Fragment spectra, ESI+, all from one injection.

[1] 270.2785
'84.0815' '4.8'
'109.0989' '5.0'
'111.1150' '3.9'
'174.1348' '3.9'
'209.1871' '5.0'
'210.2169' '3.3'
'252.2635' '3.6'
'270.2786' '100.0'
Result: Ion C17H36NO+, likely [M+H]+ of C17H35NO; structure open. RT 8.2 min.

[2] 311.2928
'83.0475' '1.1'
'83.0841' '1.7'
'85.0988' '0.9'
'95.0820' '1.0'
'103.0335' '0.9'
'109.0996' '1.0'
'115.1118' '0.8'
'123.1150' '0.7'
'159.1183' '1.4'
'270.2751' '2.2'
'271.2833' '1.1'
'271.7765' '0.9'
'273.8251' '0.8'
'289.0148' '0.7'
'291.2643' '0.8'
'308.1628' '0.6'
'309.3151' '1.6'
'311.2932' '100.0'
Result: Ion formula probably C20H39O2+. RT 8.1 min.

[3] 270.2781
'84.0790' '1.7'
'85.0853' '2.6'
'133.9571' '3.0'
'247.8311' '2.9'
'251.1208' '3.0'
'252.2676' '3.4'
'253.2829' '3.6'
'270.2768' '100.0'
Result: Ion formula probably C17H36NO+. RT 8.1 min.

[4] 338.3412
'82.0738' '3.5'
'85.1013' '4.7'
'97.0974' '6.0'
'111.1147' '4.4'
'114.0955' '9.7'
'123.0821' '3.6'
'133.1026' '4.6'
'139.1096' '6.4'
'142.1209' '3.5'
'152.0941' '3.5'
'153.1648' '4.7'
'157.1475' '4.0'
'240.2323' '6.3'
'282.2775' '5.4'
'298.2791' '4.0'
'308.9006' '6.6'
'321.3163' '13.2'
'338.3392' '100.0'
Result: Ion formula probably C22H44NO+. RT 8.3 min.

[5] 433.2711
'80.9729' '3.7'
'98.9833' '95.8' "H4O4P+"
'116.9934' '7.5'
'131.0859' '4.6' "C10H11+"
'173.0183' '79.1'
'174.0203' '7.5'
'177.1144' '4.7'
'185.1293' '7.2'
'190.8998' '4.6'
'193.1303' '4.9'
'194.9891' '4.4'
'217.1244' '3.7'
'312.3138' '4.1'
'353.1530' '4.0'
'375.1990' '5.0'
'398.7957' '3.8'
'415.2508' '3.8'
'433.2685' '100.0' "precursor"
Result: Ion formula probably C22H42O6P+. A better scan would help confirm this. Confidence 0.79. RT 8.2 min.

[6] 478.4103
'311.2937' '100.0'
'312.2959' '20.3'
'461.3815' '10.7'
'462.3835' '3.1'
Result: Composition C26H56NO6+; not identified further. Some main peaks are unassigned, so the spectrum may be mixed. RT 8.2 min.

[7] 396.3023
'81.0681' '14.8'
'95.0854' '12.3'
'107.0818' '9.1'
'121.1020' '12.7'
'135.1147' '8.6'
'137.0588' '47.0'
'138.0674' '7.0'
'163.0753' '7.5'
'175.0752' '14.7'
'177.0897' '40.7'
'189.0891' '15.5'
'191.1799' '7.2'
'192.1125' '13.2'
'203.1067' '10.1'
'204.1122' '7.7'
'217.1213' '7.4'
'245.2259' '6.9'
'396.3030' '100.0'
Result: Low-mass fragments fit 95.0854 C7H11+. RT 8.2 min.

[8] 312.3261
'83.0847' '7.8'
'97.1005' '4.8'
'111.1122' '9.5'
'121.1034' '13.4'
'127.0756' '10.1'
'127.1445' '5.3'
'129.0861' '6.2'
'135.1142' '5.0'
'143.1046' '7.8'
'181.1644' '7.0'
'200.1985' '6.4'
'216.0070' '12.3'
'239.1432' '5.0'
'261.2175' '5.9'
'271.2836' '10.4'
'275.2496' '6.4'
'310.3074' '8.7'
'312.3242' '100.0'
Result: Ion formula probably C20H42NO+. A better scan would help confirm this. RT 8.3 min.

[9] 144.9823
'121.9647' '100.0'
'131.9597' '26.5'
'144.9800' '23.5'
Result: Ion formula probably C5H2N2NaS+. A better scan would help confirm this. Some main peaks are unassigned, so the spectrum may be mixed. RT 8.1 min.

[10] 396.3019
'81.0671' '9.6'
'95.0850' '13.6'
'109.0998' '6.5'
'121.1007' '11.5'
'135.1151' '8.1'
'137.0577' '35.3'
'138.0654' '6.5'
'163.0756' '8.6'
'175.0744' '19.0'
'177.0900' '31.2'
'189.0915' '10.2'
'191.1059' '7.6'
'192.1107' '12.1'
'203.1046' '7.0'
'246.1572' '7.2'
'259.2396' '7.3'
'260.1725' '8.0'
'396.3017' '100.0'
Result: Low-mass fragments fit 121.1007 C9H13+, 95.0850 C7H11+. RT 8.2 min.

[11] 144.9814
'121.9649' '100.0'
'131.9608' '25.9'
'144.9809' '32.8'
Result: Reads as inorganic or metal-containing ion. Confidence 0.80. RT 8.2 min.

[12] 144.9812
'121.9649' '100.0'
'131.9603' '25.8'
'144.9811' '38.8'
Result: Reads as inorganic or metal-containing ion. Confidence 0.80. RT 8.3 min.

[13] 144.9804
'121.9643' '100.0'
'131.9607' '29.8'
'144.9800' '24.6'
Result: Reads as inorganic or metal-containing ion. Confidence 0.80. RT 8.3 min.

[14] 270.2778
'83.0825' '3.7'
'84.0795' '4.4' "C5H10N+ (C12H26O lost)"
'85.1014' '5.9' "C6H13+ (C11H23NO lost)"
'95.0822' '1.7'
'189.1135' '1.8'
'252.1949' '1.1'
'252.2691' '3.6' "C17H34N+ (H2O lost)"
'270.2776' '100.0' "precursor"
Result: Ion formula probably C17H36NO+. Confidence 0.58. RT 8.2 min.

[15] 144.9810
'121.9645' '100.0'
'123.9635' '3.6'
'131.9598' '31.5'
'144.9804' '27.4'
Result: Reads as inorganic or metal-containing ion. Confidence 0.80. RT 8.2 min.

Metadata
Organism or sample type: Homo sapiens
MS platform: maXis impact HD
Material: stool (fecal swab)
Method: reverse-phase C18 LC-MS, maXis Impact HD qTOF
Extract: 90% ethanol-water
Study: American Gut Phase 1 - Metabolomics
Keywords: human, stool, fecal, metabolome
